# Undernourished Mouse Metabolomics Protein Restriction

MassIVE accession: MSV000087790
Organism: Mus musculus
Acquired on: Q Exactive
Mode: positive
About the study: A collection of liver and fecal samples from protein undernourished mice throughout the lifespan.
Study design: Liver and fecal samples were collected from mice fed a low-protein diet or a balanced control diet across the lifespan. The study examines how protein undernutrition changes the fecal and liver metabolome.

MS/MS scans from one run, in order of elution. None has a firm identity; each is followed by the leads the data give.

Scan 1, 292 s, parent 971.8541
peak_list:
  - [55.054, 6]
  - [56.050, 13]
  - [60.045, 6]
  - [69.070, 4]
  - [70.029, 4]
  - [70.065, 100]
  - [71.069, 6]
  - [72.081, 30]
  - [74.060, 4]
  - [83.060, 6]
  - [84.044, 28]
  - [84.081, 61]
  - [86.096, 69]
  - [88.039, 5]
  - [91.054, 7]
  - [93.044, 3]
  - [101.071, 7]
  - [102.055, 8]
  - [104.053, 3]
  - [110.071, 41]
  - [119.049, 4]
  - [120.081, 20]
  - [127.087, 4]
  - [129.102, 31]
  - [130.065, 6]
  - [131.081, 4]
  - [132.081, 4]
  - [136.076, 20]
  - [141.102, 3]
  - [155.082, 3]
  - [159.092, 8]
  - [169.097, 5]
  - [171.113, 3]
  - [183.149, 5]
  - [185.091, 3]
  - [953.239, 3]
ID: Fragments with one fitting formula: 169.097 C8H13N2O2+, 159.092 C10H11N2+, 136.076 C8H10NO+, 130.065 C9H8N+, 129.102 C6H13N2O+, 120.081 C8H10N+, 110.071 C5H8N3+, 102.055 C4H8NO2+, 101.071 C4H9N2O+, 91.054 C7H7+, 86.096 C5H12N+, 84.081 C5H10N+, 84.044 C4H6NO+, 83.060 C4H7N2+, 72.081 C4H10N+, 70.065 C4H8N+, 60.045 C2H6NO+, 56.050 C3H6N+, 55.054 C4H7+. No formula scored well. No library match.

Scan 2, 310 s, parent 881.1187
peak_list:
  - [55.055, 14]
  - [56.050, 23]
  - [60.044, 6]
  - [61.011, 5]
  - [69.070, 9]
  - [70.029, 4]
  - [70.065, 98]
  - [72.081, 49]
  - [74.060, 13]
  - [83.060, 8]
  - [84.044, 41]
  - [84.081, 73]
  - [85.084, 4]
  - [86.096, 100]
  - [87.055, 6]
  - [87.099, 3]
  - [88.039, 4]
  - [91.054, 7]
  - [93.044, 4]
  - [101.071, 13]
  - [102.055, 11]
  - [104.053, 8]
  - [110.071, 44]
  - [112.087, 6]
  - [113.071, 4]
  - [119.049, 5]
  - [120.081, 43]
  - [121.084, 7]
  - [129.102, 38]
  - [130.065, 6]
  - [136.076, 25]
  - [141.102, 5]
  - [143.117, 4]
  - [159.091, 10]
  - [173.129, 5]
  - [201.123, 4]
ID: Fragments with one fitting formula: 159.091 C10H11N2+, 141.102 C7H13N2O+, 136.076 C8H10NO+, 130.065 C9H8N+, 129.102 C6H13N2O+, 120.081 C8H10N+, 112.087 C5H10N3+, 110.071 C5H8N3+, 102.055 C4H8NO2+, 101.071 C4H9N2O+, 91.054 C7H7+, 87.055 C3H7N2O+, 86.096 C5H12N+, 84.081 C5H10N+, 84.044 C4H6NO+, 83.060 C4H7N2+, 74.060 C3H8NO+, 72.081 C4H10N+, 70.065 C4H8N+, 69.070 C5H9+, 60.044 C2H6NO+, 56.050 C3H6N+, 55.055 C4H7+. No formula scored well. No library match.

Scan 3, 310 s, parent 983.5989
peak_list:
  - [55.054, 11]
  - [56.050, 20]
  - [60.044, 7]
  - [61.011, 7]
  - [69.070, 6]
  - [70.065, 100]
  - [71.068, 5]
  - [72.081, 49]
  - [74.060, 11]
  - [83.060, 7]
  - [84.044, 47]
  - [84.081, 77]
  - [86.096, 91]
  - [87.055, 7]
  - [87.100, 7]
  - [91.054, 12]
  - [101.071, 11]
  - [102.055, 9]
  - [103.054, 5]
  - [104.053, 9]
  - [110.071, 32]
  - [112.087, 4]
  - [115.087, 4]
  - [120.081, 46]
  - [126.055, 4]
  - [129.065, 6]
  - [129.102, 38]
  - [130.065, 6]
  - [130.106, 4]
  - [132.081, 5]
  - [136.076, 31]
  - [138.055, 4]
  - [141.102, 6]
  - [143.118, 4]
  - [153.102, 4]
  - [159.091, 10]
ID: Fragments with one fitting formula: 159.091 C10H11N2+, 141.102 C7H13N2O+, 136.076 C8H10NO+, 130.065 C9H8N+, 129.102 C6H13N2O+, 129.065 C5H9N2O2+, 120.081 C8H10N+, 110.071 C5H8N3+, 102.055 C4H8NO2+, 101.071 C4H9N2O+, 91.054 C7H7+, 87.055 C3H7N2O+, 86.096 C5H12N+, 84.081 C5H10N+, 84.044 C4H6NO+, 83.060 C4H7N2+, 74.060 C3H8NO+, 72.081 C4H10N+, 70.065 C4H8N+, 69.070 C5H9+, 60.044 C2H6NO+, 56.050 C3H6N+, 55.054 C4H7+. No formula scored well. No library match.

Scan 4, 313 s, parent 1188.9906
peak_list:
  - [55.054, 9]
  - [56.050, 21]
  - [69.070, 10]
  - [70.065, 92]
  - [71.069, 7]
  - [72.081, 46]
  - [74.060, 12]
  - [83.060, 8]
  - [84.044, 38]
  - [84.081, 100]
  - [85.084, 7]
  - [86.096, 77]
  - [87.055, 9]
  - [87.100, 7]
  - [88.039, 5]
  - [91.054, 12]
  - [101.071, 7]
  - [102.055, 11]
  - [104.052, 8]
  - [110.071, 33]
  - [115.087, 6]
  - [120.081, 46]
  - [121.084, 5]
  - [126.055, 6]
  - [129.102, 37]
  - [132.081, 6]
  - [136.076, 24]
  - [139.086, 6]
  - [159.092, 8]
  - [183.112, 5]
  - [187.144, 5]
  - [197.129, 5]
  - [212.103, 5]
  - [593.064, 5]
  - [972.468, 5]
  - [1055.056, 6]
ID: Fragments with one fitting formula: 159.092 C10H11N2+, 139.086 C7H11N2O+, 136.076 C8H10NO+, 132.081 C9H10N+, 129.102 C6H13N2O+, 126.055 C6H8NO2+, 120.081 C8H10N+, 115.087 C5H11N2O+, 110.071 C5H8N3+, 102.055 C4H8NO2+, 101.071 C4H9N2O+, 91.054 C7H7+, 88.039 C3H6NO2+, 87.055 C3H7N2O+, 86.096 C5H12N+, 84.081 C5H10N+, 84.044 C4H6NO+, 83.060 C4H7N2+, 74.060 C3H8NO+, 72.081 C4H10N+, 70.065 C4H8N+, 69.070 C5H9+, 56.050 C3H6N+, 55.054 C4H7+. No formula scored well. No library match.
